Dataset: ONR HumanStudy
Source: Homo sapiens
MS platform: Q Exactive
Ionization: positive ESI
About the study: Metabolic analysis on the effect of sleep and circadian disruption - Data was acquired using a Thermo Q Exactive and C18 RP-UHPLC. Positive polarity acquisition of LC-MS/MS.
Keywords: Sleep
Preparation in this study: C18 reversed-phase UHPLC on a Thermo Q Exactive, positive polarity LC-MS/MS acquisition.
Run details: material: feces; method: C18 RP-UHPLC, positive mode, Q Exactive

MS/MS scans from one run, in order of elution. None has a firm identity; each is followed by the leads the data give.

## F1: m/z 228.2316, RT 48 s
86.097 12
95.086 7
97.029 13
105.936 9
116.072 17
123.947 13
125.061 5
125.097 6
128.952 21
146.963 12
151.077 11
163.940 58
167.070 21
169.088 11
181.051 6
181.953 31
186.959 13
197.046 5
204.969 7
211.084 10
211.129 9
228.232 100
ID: Ion formula probably C14H30NO+. This scan alone may not settle the call. Much of the strong signal is not assigned to this ion.

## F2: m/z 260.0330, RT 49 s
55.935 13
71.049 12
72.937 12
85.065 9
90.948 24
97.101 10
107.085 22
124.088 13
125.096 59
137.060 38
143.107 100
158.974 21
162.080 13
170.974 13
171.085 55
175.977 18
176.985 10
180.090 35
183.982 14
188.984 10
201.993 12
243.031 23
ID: No annotation.

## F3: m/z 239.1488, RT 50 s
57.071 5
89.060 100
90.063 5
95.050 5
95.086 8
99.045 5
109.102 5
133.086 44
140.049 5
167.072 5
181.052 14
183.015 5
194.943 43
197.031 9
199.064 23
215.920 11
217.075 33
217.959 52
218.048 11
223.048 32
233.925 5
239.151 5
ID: The ion is C10H23O6+. This scan alone may not settle the call. Much of the strong signal is not assigned to this ion.

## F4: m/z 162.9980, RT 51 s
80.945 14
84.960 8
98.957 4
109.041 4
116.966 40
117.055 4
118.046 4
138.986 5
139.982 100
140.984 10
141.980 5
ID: Likely inorganic or metal-containing ion.

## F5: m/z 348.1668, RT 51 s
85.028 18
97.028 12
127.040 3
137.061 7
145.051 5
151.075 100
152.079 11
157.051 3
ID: Likely COc1cc(CCO)ccc1OC1OC(CO)C(O)C(O)C1O or a close isomer (C15H22O8, [M+NH4]+). This scan alone may not settle the call.
Peaks: 85.028: C4H5O2+ | 97.028: C5H5O2+ | 145.051: C6H9O4+ | 151.075: C9H11O2+
Possible structures for C15H22O8 [M+NH4]+ (probability): COc1cc(CCO)ccc1OC1OC(CO)C(O)C(O)C1O, p=0.10 | COc1cc(CCOC2OC(CO)C(O)C(O)C2O)ccc1O, p=0.06 | none of these, p=0.84

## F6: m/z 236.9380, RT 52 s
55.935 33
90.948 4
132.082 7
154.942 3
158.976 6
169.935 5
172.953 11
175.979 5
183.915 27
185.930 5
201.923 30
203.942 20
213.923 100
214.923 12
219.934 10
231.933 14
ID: Likely inorganic or metal-containing ion.

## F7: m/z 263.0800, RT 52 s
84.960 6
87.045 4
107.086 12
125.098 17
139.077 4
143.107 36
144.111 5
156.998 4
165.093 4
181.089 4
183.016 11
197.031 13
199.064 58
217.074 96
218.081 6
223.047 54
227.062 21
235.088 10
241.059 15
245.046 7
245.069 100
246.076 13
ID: Precursor loses H2O to 245.069, CH2O2 to 217.074, CH2O2 + H2O to 199.064. Ranked ion formulas (unconfirmed): C9H21KO4P+ (75% of fragment height); C8H15N4O4S+ (82% of fragment height). If right, neutral C9H21O4P, [M+K]+. Under C9H21KO4P+: fragments: 245.069 C9H19KO3P+, 235.088 C8H21KO3P+, 223.047 C6H17KO4P+, 107.086 C8H11+.

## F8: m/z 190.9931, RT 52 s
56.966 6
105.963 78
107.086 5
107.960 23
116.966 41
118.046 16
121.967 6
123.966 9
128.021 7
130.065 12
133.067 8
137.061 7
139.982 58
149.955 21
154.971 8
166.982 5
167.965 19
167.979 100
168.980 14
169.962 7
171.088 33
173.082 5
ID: Likely inorganic or metal-containing ion.

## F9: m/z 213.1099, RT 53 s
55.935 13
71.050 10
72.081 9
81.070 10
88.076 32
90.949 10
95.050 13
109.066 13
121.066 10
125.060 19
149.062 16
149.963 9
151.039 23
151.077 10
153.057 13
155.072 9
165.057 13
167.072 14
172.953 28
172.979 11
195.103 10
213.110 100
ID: Ion formula probably C11H17O4+. This scan alone may not settle the call.

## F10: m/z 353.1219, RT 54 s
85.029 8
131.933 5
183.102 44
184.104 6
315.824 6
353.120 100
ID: [M+Na]+ of C15H22O8; a weak lead is COc1cc(CCO)ccc1OC1OC(CO)C(O)C(O)C1O or something close to it. Another ion of the same compound would help confirm this.
Peaks: 85.029: C4H5O2+ | 183.102: C10H15O3+ | 353.120: precursor

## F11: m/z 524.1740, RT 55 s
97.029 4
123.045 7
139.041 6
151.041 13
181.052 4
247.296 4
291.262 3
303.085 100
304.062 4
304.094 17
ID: C24H30NO12+; most likely C24H26O12 as [M+NH4]+. No structure assigned. This scan alone may not settle the call.
Peaks: 123.045: C7H7O2+ | 303.085: C16H15O6+

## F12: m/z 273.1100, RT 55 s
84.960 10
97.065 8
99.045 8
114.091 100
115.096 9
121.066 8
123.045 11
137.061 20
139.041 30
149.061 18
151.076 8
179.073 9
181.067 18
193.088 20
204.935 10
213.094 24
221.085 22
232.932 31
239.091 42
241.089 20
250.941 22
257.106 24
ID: The ion is C16H17O4+. This scan alone may not settle the call. Much of the strong signal is not assigned to this ion.

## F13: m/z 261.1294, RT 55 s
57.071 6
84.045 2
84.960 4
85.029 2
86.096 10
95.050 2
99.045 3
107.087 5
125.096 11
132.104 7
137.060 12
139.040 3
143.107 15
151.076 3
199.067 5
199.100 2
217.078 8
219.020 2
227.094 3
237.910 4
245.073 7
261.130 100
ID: Low-mass fragments fit 107.087 C8H11+, 85.029 C4H5O2+, 84.045 C4H6NO+, 57.071 C4H9+.

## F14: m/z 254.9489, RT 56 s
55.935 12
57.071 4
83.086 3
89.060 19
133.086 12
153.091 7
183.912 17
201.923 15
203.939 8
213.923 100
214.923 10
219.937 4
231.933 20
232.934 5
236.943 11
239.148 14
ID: Likely inorganic or metal-containing ion.

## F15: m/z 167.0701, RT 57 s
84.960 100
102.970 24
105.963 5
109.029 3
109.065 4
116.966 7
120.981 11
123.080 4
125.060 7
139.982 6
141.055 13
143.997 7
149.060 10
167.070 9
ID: C9H11O3+; most likely C9H10O3 as [M+H]+. No structure assigned. Much of the strong signal is not assigned to this ion.

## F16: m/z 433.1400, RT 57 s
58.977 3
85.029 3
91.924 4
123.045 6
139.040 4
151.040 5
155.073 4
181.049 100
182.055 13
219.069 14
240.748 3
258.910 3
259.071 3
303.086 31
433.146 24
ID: Ranked ion formulas (unconfirmed): C15H26N2NaO11+ (83% of fragment height).

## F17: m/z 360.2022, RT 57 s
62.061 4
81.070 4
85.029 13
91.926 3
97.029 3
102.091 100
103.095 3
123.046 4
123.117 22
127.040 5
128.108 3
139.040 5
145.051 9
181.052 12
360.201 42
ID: C17H30NO7+; most likely C17H29NO7 as [M+H]+. No structure assigned. This scan alone may not settle the call.
Peaks: 81.070: C6H9+ | 85.029: C4H5O2+ | 102.091: C5H12NO+ | 123.117: C9H15+ | 127.040: C6H7O3+ | 139.040: C7H7O3+ | 360.201: precursor
Possible structures for C17H29NO7 [M+H]+ (probability): CC1(C)CC(OC(=O)CC(CC(=O)O)C(=O)O)CC(C)(C)N1CCO (in silico), p=0.11 | none of these, p=0.89

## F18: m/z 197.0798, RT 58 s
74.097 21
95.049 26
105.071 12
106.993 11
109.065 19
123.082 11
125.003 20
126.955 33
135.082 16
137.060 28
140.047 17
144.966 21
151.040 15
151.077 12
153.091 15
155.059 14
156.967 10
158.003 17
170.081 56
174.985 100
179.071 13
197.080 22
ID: Ion formula probably C10H13O4+. Much of the strong signal is not assigned to this ion.

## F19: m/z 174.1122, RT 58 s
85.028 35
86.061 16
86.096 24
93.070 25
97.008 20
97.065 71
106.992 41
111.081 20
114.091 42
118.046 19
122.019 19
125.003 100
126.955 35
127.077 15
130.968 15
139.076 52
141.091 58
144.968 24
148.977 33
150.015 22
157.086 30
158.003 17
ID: C8H16NO3+; most likely C8H15NO3 as [M+H]+. No structure assigned.

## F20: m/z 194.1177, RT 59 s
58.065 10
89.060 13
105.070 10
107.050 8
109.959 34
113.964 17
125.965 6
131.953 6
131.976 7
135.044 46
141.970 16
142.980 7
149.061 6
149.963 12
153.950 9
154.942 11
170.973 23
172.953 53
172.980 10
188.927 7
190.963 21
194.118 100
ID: Ion formula probably C11H16NO2+. Much of the strong signal is not assigned to this ion.

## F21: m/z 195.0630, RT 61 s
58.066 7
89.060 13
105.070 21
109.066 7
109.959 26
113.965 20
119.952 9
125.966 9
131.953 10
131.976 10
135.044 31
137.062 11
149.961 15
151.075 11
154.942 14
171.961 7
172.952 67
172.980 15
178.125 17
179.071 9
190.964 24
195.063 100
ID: Ion formula probably C10H11O4+. This scan alone may not settle the call.

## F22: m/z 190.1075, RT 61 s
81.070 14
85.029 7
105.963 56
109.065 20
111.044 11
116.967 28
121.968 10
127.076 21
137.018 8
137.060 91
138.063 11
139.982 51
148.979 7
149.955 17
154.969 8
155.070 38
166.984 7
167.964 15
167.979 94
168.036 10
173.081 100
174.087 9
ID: C8H16NO4+; most likely C8H12O4 as [M+NH4]+. No structure assigned. This scan alone may not settle the call.
Peaks: 81.070: C6H9+ | 85.029: C4H5O2+ | 109.065: C7H9O+ loss of CH7NO3 | 111.044: C6H7O2+ loss of C2H9NO2 | 127.076: C7H11O2+ loss of CH5NO2 | 137.060: C8H9O2+ loss of 2 H2O + NH3 | 155.070: C8H11O3+ loss of H2O + NH3 | 173.081: C8H13O4+ loss of NH3
